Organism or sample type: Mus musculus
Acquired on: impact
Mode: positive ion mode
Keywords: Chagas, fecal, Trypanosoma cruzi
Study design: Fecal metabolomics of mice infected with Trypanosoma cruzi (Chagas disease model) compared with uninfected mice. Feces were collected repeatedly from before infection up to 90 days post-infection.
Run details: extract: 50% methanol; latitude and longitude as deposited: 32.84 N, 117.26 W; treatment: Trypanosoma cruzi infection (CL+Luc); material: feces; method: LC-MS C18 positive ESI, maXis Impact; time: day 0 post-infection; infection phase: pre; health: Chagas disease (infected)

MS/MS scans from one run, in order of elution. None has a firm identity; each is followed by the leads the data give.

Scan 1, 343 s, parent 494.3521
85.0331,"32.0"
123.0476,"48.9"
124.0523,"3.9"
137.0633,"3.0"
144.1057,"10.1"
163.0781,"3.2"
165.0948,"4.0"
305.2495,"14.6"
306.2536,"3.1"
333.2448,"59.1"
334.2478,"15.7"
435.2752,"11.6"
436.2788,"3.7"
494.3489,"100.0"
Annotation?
Tentative composition C28H48NO6+. This scan alone may not settle the call.

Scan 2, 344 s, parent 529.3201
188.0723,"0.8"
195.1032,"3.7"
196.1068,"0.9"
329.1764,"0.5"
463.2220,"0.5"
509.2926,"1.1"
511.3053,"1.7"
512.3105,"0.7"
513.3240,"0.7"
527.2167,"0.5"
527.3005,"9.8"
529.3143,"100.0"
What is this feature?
Tentative composition C29H46NaO7+. This scan alone may not settle the call.

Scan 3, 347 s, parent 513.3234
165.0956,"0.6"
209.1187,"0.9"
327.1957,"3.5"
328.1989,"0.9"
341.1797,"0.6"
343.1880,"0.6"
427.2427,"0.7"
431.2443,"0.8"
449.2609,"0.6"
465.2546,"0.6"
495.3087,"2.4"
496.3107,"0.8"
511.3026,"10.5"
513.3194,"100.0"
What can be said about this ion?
Tentative composition C29H46NaO6+. This scan alone may not settle the call.

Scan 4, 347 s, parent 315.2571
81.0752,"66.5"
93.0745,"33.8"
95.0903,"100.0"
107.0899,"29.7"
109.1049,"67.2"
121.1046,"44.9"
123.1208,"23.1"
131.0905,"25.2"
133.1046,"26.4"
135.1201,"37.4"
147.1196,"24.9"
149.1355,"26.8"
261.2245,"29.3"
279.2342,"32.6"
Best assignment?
Likely formula C18H34O4 ([M+H]+, ion C18H35O4+). Much of the strong signal is not assigned to this ion.

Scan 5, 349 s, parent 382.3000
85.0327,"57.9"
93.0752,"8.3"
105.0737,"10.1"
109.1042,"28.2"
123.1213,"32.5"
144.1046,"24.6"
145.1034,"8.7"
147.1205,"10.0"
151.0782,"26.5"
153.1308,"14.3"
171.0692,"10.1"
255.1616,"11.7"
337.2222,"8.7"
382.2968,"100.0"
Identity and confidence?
Tentative composition C22H40NO4+. This scan alone may not settle the call. Much of the strong signal is not assigned to this ion.

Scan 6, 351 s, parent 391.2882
133.1051,"10.6"
145.1050,"51.0"
147.1195,"16.0"
149.1360,"18.3"
159.1203,"12.9"
199.1509,"21.8" = C15H19+
201.1651,"16.5" = C15H21+
213.1666,"16.1" = C16H21+
215.1820,"19.0" = C16H23+
309.2595,"100.0" = C23H33+ (CH6O4 lost)
310.2631,"28.2"
337.2540,"21.2" = C24H33O+ (3 H2O lost)
355.2646,"60.6" = C24H35O2+ (2 H2O lost)
356.2681,"15.8"
Best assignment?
[M+H]+ of C24H38O4; best candidate, uncertain: 12-Ketolithocholic acid, CC(CCC(=O)O)C1CCC2C3CCC4CC(O)CCC4(C)C3CC(=O)C12C.
Chance of each structure for C24H38O4 [M+H]+: 12-Ketolithocholic acid, CC(CCC(=O)O)C1CCC2C3CCC4CC(O)CCC4(C)C3CC(=O)C12C, p=0.58; CC(CCC(=O)O)C1CCC2C3CCC4CCCCC4(C)C3C(=O)C(O)C12C, p=0.07; 3beta-Hydroxy-11-oxo-5beta-cholan-24-oic Acid, CC(CCC(=O)O)C1CCC2C3CCC4CC(O)CCC4(C)C3C(=O)CC12C, p=0.04; 3a,7k-chenodeoxy-cholic-acid, CC(CCC(=O)O)C1CCC2C3C(=O)CC4CC(O)CCC4(C)C3CCC12C, p=0.04; 7beta-Hydroxy-12-oxo-5beta-cholan-24-oic Acid, CC(CCC(=O)O)C1CCC2C3C(O)CC4CCCCC4(C)C3CC(=O)C12C, p=0.04; none of these, p=0.23

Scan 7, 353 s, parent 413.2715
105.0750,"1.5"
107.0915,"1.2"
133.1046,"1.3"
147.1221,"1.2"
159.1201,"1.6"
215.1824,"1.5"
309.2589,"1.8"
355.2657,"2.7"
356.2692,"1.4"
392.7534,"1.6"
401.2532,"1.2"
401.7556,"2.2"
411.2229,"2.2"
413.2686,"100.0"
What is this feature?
Ion formula C24H38NaO4+; adduct and structure open. This scan alone may not settle the call.

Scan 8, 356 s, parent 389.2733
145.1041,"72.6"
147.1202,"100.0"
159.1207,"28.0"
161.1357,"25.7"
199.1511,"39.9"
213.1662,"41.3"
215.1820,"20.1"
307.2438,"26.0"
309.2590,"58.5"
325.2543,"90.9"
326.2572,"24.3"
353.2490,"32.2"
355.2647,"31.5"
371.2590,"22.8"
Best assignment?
Ion formula C24H37O4+; adduct and structure open.

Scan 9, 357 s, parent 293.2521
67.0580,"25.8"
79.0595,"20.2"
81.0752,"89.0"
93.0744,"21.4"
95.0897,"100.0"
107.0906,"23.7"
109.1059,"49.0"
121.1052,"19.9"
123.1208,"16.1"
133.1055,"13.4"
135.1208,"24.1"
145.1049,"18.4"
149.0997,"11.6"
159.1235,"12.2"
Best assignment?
Likely formula C19H32O2 ([M+H]+, ion C19H33O2+). Much of the strong signal is not assigned to this ion.

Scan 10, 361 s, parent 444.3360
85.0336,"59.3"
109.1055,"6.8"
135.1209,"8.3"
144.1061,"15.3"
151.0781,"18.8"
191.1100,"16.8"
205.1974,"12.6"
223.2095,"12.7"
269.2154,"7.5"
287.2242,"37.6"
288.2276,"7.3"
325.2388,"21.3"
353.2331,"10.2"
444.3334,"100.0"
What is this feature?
Tentative composition C24H46NO6+.

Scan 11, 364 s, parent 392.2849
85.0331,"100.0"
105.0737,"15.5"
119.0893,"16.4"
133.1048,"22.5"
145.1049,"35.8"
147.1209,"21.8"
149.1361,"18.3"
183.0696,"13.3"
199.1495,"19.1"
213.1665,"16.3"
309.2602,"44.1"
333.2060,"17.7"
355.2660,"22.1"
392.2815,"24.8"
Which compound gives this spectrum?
Tentative composition C23H38NO4+. Much of the strong signal is not assigned to this ion.

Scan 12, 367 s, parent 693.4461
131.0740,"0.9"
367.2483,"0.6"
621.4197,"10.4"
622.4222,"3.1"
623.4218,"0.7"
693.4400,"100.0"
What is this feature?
Tentative composition C33H66NaO13+. This ion alone may not settle the call.

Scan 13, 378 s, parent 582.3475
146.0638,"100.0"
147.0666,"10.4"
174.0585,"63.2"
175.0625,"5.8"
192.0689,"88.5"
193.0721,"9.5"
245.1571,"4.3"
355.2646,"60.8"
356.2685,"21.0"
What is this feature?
Ion formula C34H48NO7+; adduct and structure open. This scan alone may not settle the call. Much of the strong signal is not assigned to this ion.

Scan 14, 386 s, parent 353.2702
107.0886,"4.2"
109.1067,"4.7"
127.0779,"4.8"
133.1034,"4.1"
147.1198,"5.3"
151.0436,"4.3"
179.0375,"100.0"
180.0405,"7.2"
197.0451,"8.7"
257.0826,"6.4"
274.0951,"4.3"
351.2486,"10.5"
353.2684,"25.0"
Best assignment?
Tentative composition C21H37O4+. This scan alone may not settle the call. Much of the strong signal is not assigned to this ion.

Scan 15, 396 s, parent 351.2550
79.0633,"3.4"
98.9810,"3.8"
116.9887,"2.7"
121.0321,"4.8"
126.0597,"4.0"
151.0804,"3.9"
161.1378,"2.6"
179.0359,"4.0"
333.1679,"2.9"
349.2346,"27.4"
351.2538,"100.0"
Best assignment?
Tentative composition C19H36NaO4+. This ion alone may not settle the call.

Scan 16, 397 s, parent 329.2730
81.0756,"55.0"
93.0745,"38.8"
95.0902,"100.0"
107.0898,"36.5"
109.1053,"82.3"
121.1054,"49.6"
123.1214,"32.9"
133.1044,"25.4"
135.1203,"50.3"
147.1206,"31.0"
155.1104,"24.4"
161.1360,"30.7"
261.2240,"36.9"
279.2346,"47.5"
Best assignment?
Ion formula C19H37O4+; adduct and structure open. Much of the strong signal is not assigned to this ion.

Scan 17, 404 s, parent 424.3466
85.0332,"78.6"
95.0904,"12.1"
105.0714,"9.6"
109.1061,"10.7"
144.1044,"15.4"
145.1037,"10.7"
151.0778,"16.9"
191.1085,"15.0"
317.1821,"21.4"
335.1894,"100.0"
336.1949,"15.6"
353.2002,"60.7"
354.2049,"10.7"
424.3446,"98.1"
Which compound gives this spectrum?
Tentative composition C25H46NO4+. This scan alone may not settle the call. Much of the strong signal is not assigned to this ion.

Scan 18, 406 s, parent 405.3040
145.1051,"44.4"
147.1198,"15.8"
149.1355,"17.6"
159.1207,"16.8"
199.1500,"19.6" = C15H19+
201.1664,"17.0" = C15H21+
213.1669,"17.9" = C16H21+
215.1817,"18.3" = C16H23+
309.2594,"100.0" = C23H33+ (C2H8O4 lost)
310.2623,"29.0"
337.2562,"25.5" = C24H33O+ (CH8O3 lost)
355.2649,"48.3" = C24H35O2+ (CH6O2 lost)
356.2667,"15.1"
369.2803,"23.9" = C25H37O2+ (2 H2O lost)
Identity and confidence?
[M+H]+ of C25H40O4; best candidate, uncertain: methyl (3alpha)-3-hydroxy-12-oxocholan-24-oate, COC(=O)CCC(C)C1CCC2C3CCC4CC(O)CCC4(C)C3CC(=O)C12C. Class: Steroids and steroid derivatives. This scan alone may not settle the call.
Chance of each structure for C25H40O4 [M+H]+: methyl (3alpha)-3-hydroxy-12-oxocholan-24-oate, COC(=O)CCC(C)C1CCC2C3CCC4CC(O)CCC4(C)C3CC(=O)C12C, p=0.55; 7b-Hydroxy-3-oxo-5b-cholan-24-oate, COC(=O)CCC(C)C1CCC2C3C(O)CC4CC(=O)CCC4(C)C3CCC12C, p=0.07; COC(=O)CCC(C)C1CCC2C3CCC4CCCCC4(C)C3C(O)C(=O)C12C, p=0.07; COC1CCC2(C)C(CCC3C2CC(=O)C2(C)C(C(C)CCC(=O)O)CCC32)C1, p=0.03; none of these, p=0.28

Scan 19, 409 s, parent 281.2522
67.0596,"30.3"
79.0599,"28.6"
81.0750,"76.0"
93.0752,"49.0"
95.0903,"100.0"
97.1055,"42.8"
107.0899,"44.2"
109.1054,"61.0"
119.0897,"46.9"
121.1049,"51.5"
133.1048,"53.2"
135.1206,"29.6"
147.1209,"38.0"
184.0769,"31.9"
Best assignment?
No annotation.

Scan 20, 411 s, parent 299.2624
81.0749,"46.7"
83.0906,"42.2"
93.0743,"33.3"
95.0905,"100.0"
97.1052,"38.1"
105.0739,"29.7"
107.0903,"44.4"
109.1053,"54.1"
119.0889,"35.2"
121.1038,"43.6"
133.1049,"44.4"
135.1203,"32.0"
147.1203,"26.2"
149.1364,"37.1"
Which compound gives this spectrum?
Tentative composition C18H35O3+. This scan alone may not settle the call. Much of the strong signal is not assigned to this ion.

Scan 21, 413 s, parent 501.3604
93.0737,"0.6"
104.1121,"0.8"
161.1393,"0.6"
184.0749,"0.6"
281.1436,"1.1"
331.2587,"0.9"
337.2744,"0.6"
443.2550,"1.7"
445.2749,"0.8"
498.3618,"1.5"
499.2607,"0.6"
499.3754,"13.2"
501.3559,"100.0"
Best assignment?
Tentative composition C29H50NaO5+. This ion alone may not settle the call.

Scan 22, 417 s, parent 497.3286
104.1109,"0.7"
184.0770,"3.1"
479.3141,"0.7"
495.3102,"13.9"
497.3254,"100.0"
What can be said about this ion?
Tentative composition C29H46NaO5+. This scan alone may not settle the call.

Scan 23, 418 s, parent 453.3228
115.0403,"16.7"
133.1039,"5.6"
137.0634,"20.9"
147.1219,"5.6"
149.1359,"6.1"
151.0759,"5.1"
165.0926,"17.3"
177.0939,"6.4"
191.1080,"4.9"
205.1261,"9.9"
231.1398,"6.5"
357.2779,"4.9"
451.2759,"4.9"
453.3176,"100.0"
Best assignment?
Tentative composition C24H46NaO6+. This scan alone may not settle the call.

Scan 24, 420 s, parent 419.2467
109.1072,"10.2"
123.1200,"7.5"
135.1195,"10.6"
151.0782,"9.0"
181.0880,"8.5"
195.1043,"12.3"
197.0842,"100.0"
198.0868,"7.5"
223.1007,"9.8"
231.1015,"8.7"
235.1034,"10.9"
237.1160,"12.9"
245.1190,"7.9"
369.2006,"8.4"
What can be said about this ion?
Tentative composition C24H35O6+. This scan alone may not settle the call. Much of the strong signal is not assigned to this ion.

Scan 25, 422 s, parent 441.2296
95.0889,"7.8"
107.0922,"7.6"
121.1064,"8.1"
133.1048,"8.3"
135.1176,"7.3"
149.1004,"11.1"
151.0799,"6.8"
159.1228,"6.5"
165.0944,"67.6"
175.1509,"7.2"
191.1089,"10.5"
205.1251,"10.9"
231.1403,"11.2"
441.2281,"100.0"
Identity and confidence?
Ion formula C24H34NaO6+; adduct and structure open. This scan alone may not settle the call.

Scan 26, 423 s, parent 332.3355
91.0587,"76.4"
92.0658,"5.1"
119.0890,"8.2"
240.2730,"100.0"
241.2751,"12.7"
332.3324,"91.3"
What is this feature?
Ion formula C23H42N+; adduct and structure open. This scan alone may not settle the call. Much of the strong signal is not assigned to this ion.

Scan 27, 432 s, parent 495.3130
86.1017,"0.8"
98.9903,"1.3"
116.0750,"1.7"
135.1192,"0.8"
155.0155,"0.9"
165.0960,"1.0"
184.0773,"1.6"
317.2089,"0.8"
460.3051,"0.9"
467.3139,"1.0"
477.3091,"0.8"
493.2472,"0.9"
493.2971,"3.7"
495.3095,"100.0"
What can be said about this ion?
Tentative composition C26H43N2O7+. This scan alone may not settle the call.

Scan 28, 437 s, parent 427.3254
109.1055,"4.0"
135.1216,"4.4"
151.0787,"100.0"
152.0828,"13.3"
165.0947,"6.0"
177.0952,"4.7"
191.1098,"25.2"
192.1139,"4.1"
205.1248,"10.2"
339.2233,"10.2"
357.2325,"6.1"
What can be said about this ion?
Tentative composition C28H43O3+. Much of the strong signal is not assigned to this ion.

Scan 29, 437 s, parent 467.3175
151.0791,"3.3"
152.0802,"1.1"
163.0767,"1.0" = C10H11O2+
167.1121,"0.9"
176.1171,"1.0"
242.1458,"1.4"
317.2468,"17.5"
318.2490,"3.2"
339.2268,"0.9"
403.2770,"0.8"
423.2555,"0.9" = C25H36NaO4+ (C3H8 lost)
464.2997,"1.0"
465.2966,"7.1"
467.3135,"100.0" = C28H44NaO4+ (precursor)
What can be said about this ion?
Tentative composition C28H44NaO4+. This scan alone may not settle the call.
